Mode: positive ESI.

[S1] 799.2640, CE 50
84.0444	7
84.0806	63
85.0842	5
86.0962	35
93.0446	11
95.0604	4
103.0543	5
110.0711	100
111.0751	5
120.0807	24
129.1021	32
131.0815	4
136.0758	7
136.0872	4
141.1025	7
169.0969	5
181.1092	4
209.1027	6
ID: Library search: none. No confident formula. Low-mass fragments fit 110.0711 C5H8N3+, 86.0962 C5H12N+, 84.0806 C5H10N+. Commonly read as 110.0711 (histidine immonium), 86.0962 (leucine or isoleucine immonium), 84.0806 (lysine or pipecolate immonium), though other structures fit. The spectrum may be mixed. RT = 987 s

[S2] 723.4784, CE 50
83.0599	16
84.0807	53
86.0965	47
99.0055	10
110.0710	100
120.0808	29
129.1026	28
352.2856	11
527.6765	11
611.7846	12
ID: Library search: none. No confident formula. Low-mass fragments fit 110.0710 C5H8N3+, 86.0965 C5H12N+, 84.0807 C5H10N+. Commonly read as 110.0710 (histidine immonium), 86.0965 (leucine or isoleucine immonium), 84.0807 (lysine or pipecolate immonium), though other structures fit. The spectrum may be mixed. RT = 986 s

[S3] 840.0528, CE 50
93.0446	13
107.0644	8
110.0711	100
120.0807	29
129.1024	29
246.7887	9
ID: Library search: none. No confident formula. Low-mass fragments fit 129.1024 C6H13N2O+, 120.0807 C8H10N+, 110.0711 C5H8N3+. Commonly read as 120.0807 (phenylalanine immonium), 110.0711 (histidine immonium), though other structures fit. The spectrum may be mixed. RT = 988 s

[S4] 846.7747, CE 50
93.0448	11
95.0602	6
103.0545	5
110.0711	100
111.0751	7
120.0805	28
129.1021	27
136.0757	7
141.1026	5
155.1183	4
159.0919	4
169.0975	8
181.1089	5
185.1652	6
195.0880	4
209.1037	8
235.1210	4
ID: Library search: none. No confident formula. Low-mass fragments fit 129.1021 C6H13N2O+, 120.0805 C8H10N+, 110.0711 C5H8N3+. Commonly read as 120.0805 (phenylalanine immonium), 110.0711 (histidine immonium), though other structures fit. The spectrum may be mixed. RT = 988 s

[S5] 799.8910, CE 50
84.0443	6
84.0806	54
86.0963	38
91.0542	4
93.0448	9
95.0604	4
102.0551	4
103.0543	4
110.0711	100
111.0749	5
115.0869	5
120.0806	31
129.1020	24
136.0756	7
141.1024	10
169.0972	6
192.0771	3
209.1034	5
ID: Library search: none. No confident formula. Low-mass fragments fit 110.0711 C5H8N3+, 86.0963 C5H12N+, 84.0806 C5H10N+. Commonly read as 110.0711 (histidine immonium), 86.0963 (leucine or isoleucine immonium), 84.0806 (lysine or pipecolate immonium), though other structures fit. The spectrum may be mixed. RT = 987 s

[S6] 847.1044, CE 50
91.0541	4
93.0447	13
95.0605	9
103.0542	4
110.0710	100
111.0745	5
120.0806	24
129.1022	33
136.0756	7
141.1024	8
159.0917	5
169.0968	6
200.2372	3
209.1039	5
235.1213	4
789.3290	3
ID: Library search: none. No confident formula. Low-mass fragments fit 129.1022 C6H13N2O+, 120.0806 C8H10N+, 110.0710 C5H8N3+. Commonly read as 120.0806 (phenylalanine immonium), 110.0710 (histidine immonium), though other structures fit. RT = 986 s

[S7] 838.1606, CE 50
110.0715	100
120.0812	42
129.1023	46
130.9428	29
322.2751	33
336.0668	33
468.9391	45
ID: Best ion formula, uncertain: C25H43N7O17P3S+. This scan alone may not settle the call. (p = 0.86) The spectrum may be mixed. RT = 987 s.
Possible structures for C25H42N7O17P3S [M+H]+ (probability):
butanoyl-CoA, CCCC(=O)SCCNC(=O)CCNC(=O)C(O)C(C)(C)COP(=O)(O)OP(=O)(O)OCC1OC(n2cnc3c(N)ncnc32)C(O)C1OP(=O)(O)O 0.22
none of these 0.78

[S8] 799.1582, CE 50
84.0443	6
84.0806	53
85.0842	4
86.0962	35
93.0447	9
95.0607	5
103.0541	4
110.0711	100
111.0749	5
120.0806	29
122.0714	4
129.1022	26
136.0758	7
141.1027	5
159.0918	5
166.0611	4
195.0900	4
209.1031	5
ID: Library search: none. No confident formula. Low-mass fragments fit 110.0711 C5H8N3+, 86.0962 C5H12N+, 84.0806 C5H10N+. Commonly read as 110.0711 (histidine immonium), 86.0962 (leucine or isoleucine immonium), 84.0806 (lysine or pipecolate immonium), though other structures fit. The spectrum may be mixed. RT = 986 s

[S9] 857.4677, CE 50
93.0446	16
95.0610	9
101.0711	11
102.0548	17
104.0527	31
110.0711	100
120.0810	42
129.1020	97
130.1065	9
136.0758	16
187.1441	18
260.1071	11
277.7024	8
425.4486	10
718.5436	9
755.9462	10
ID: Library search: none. No confident formula. Low-mass fragments fit 129.1020 C6H13N2O+, 120.0810 C8H10N+, 110.0711 C5H8N3+. Commonly read as 120.0810 (phenylalanine immonium), 110.0711 (histidine immonium), though other structures fit. The spectrum may be mixed. RT = 987 s

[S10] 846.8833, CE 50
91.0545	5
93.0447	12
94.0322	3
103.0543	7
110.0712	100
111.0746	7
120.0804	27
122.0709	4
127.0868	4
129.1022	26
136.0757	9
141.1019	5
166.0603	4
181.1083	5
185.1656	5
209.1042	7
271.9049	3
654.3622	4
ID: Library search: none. No confident formula. Low-mass fragments fit 129.1022 C6H13N2O+, 120.0804 C8H10N+, 110.0712 C5H8N3+. Commonly read as 120.0804 (phenylalanine immonium), 110.0712 (histidine immonium), though other structures fit. RT = 987 s

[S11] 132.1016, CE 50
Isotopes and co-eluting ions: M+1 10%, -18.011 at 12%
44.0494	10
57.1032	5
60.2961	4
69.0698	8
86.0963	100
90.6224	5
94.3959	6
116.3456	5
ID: Peaks explained: 86.0963 C5H12N+, 69.0698 C5H9+, 44.0494 C2H6N+. [M+H]+ of C6H13NO2; probably Leucine, CC(C)CC(N)C(=O)O or a near isomer. (p = 0.82). RT = 986 s.
Possible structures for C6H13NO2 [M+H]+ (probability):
Leucine, CC(C)CC(N)C(=O)O 0.82
none of these 0.18

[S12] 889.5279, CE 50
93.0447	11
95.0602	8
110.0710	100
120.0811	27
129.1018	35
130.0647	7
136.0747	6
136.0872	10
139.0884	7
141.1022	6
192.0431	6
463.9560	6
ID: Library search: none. No confident formula. Low-mass fragments fit 129.1018 C6H13N2O+, 120.0811 C8H10N+, 110.0710 C5H8N3+. Commonly read as 120.0811 (phenylalanine immonium), 110.0710 (histidine immonium), though other structures fit. The spectrum may be mixed. RT = 988 s

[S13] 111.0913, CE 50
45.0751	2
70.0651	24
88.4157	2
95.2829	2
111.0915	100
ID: Ion formula C6H11N2+; adduct and structure open. This scan alone may not settle the call. (p = 0.97). RT = 988 s

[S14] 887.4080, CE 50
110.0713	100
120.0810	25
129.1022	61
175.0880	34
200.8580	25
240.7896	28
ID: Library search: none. No confident formula. Low-mass fragments fit 129.1022 C6H13N2O+, 120.0810 C8H10N+, 110.0713 C5H8N3+. Commonly read as 120.0810 (phenylalanine immonium), 110.0713 (histidine immonium), though other structures fit. The spectrum may be mixed. RT = 986 s

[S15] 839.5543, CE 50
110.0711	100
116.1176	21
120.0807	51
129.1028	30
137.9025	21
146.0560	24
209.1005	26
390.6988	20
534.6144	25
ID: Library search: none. No confident formula. Low-mass fragments fit 120.0807 C8H10N+, 110.0711 C5H8N3+. Commonly read as 120.0807 (phenylalanine immonium), 110.0711 (histidine immonium), though other structures fit. The spectrum may be mixed. RT = 986 s

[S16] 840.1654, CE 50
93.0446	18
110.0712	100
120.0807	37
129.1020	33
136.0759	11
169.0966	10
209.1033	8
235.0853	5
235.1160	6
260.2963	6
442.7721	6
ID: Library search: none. No confident formula. Low-mass fragments fit 129.1020 C6H13N2O+, 120.0807 C8H10N+, 110.0712 C5H8N3+. Commonly read as 120.0807 (phenylalanine immonium), 110.0712 (histidine immonium), though other structures fit. The spectrum may be mixed. RT = 987 s

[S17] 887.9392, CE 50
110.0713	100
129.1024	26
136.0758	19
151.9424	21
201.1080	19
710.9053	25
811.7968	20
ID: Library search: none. No confident formula. Low-mass fragments fit 136.0758 C8H10NO+, 129.1024 C6H13N2O+, 110.0713 C5H8N3+. Commonly read as 136.0758 (tyrosine immonium), 110.0713 (histidine immonium), though other structures fit. The spectrum may be mixed. RT = 989 s

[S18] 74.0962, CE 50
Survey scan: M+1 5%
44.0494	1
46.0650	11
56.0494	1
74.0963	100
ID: Ion formula C4H12N+; adduct and structure open. Class: Organonitrogen compounds. (p = 1.00). RT = 987 s

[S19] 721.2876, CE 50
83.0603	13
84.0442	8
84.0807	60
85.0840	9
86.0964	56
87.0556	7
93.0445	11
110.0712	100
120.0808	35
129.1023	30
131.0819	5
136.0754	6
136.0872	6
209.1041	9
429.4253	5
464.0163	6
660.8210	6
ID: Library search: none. No confident formula. Low-mass fragments fit 110.0712 C5H8N3+, 86.0964 C5H12N+, 84.0807 C5H10N+. Commonly read as 110.0712 (histidine immonium), 86.0964 (leucine or isoleucine immonium), 84.0807 (lysine or pipecolate immonium), though other structures fit. The spectrum may be mixed. RT = 988 s

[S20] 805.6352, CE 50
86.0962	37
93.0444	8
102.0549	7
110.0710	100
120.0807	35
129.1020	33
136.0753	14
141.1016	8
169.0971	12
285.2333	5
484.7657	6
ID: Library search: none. No confident formula. Low-mass fragments fit 120.0807 C8H10N+, 110.0710 C5H8N3+, 86.0962 C5H12N+. Commonly read as 120.0807 (phenylalanine immonium), 110.0710 (histidine immonium), 86.0962 (leucine or isoleucine immonium), though other structures fit. The spectrum may be mixed. RT = 985 s

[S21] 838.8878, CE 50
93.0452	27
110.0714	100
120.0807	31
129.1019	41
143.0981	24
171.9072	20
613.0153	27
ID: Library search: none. No confident formula. Low-mass fragments fit 129.1019 C6H13N2O+, 120.0807 C8H10N+, 110.0714 C5H8N3+. Commonly read as 120.0807 (phenylalanine immonium), 110.0714 (histidine immonium), though other structures fit. The spectrum may be mixed. RT = 989 s

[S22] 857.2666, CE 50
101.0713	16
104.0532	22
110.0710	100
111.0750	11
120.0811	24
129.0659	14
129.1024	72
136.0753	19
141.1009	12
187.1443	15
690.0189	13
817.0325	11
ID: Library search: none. No confident formula. Low-mass fragments fit 136.0753 C8H10NO+, 129.1024 C6H13N2O+, 110.0710 C5H8N3+. Commonly read as 136.0753 (tyrosine immonium), 110.0710 (histidine immonium), though other structures fit. The spectrum may be mixed. RT = 986 s

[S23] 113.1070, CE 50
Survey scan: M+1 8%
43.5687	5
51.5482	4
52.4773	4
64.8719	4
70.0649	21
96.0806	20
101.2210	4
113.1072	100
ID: Ion formula C6H13N2+; adduct and structure open. (p = 1.00). RT = 988 s.
Possible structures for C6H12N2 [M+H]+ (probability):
2,4,5-trimethyl-2,3-dihydro-1H-imidazole, CC1=C(C)NC(C)N1 0.06
5,6-dimethyl-1,2,3,6-tetrahydropyrazine, CC1=NCCNC1C 0.06
1,2,3,6,7,8-hexahydro-1,4-diazocine, C1=NCCNCCC1 0.06
1-[(2R)-pyrrolidin-2-yl]ethanimine, CC(=N)C1CCCN1 0.03
none of these 0.79

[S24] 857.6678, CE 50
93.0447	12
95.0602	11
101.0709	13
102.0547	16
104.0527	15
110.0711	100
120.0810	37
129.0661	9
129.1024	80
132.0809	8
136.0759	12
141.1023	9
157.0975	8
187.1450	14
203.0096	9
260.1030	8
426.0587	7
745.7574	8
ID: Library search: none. No confident formula. Low-mass fragments fit 129.1024 C6H13N2O+, 120.0810 C8H10N+, 110.0711 C5H8N3+. Commonly read as 120.0810 (phenylalanine immonium), 110.0711 (histidine immonium), though other structures fit. The spectrum may be mixed. RT = 988 s

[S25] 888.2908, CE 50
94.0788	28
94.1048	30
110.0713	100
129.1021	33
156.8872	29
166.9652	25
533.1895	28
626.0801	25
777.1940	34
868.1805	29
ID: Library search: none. No confident formula. Low-mass fragments fit 129.1021 C6H13N2O+, 110.0713 C5H8N3+. Commonly read as 110.0713 (histidine immonium), though other structures fit. The spectrum may be mixed. RT = 987 s

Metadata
Instrument: Thermo Orbitrap Exploris 240
Run type: pooled QC
Run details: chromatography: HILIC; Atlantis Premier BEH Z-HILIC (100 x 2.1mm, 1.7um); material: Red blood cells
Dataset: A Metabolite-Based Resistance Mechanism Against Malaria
